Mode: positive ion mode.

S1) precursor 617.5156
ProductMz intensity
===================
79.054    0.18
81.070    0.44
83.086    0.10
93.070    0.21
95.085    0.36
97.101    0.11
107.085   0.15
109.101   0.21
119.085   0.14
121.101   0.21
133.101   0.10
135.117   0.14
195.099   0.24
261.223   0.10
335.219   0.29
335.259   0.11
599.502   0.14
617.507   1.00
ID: Low-mass fragments fit 109.101 C8H13+, 95.085 C7H11+, 93.070 C7H9+, 81.070 C6H9+, 79.054 C6H7+. No formula scored well. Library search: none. RT = 12.7 min

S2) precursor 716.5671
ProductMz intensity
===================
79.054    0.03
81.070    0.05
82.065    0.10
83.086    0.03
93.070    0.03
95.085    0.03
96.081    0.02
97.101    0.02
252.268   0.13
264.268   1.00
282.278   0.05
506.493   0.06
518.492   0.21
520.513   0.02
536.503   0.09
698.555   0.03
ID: Likely the lipid HexCer 34:1;O3 (C40H77NO9, [M+H]+). RT = 12.7 min

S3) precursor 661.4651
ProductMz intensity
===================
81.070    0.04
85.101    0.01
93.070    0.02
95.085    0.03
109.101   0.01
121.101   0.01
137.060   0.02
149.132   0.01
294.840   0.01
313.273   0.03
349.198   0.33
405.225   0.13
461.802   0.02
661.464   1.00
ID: Tentatively CCCCCC(O)C=CC1C(O)CC(O)C1CC=CCC(=O)OC(CO)COC(=O)CCCCCCCCCCCCC(C)C or a related isomer (C37H66O8, [M+Na]+). Class: Fatty Acyls. RT = 12.9 min.
Chance of each structure for C37H66O8 [M+Na]+: CCCCCC(O)C=CC1C(O)CC(O)C1CC=CCC(=O)OCC(O)COC(=O)CCCCCCCCCCCCC(C)C: 0.16 | CCCCCCCCCCCCCCCC(=O)OCC(O)COC(=O)CC=CCC1C(O)CC(O)C1C=CC(O)CCCCC: 0.09 | CCCCCC(O)C=CC1C(O)CC(O)C1CC=CCC(=O)OC(CO)COC(=O)CCCCCCCCCCCCC(C)C: 0.03 | CCCCCCCCCCCCCCCC(=O)OCC(CO)OC(=O)CC=CCC1C(O)CC(O)C1C=CC(O)CCCCC: 0.03 | something else: 0.69

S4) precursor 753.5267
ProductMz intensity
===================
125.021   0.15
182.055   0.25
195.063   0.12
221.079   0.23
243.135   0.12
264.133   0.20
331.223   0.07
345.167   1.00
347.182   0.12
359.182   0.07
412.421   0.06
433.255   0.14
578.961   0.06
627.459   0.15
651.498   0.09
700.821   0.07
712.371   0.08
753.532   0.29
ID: Formula candidates: C44H74NaO8+ 0.22. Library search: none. RT = 12.9 min

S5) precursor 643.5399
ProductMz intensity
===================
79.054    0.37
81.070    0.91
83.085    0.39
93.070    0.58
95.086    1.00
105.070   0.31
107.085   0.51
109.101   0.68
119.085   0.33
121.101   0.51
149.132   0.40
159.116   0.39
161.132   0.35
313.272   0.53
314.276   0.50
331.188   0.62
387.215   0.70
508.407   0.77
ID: Low-mass fragments fit 109.101 C8H13+, 107.085 C8H11+, 95.086 C7H11+, 93.070 C7H9+, 81.070 C6H9+. No formula scored well. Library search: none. RT = 13.0 min

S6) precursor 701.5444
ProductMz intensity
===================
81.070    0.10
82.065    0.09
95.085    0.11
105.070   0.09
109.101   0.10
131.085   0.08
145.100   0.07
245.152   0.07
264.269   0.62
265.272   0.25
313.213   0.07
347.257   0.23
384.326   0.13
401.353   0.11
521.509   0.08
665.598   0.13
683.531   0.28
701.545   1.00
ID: Low-mass fragments fit 109.101 C8H13+, 105.070 C8H9+, 95.085 C7H11+, 82.065 C5H8N+, 81.070 C6H9+. No formula scored well. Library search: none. RT = 13.1 min

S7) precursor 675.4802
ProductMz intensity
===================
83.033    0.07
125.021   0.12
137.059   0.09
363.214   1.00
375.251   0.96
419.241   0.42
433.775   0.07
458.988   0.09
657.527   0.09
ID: Formula candidates: C38H68NaO8+ 0.61. If right, neutral C38H68O8, [M+Na]+. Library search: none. RT = 13.2 min

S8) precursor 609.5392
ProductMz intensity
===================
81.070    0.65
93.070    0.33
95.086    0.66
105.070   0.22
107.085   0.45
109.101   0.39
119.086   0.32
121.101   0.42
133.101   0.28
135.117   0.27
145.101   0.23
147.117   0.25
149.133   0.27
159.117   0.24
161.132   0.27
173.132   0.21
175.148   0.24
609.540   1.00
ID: Low-mass fragments fit 109.101 C8H13+, 107.085 C8H11+, 95.086 C7H11+, 93.070 C7H9+, 81.070 C6H9+. Formula candidates: C45H69+ 0.81. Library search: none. RT = 13.3 min

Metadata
Organisms in the study include: Homo sapiens, Solanum lycopersicum
MS platform: Q Exactive
Study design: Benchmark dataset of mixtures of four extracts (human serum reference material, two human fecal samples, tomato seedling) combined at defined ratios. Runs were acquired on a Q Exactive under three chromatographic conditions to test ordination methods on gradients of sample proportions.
Run details: method: C18-RTshift chromatography, positive mode, Q Exactive; material: mixture of extracts; group: mixture percent fecal 1_fecal 2_tomato_serum: 25_0_75_0; extract: 70/30 methanol/water, SPE
Dataset: Gradient benchmark dataset for ordination methods (q-Orbitrap data only)
Repository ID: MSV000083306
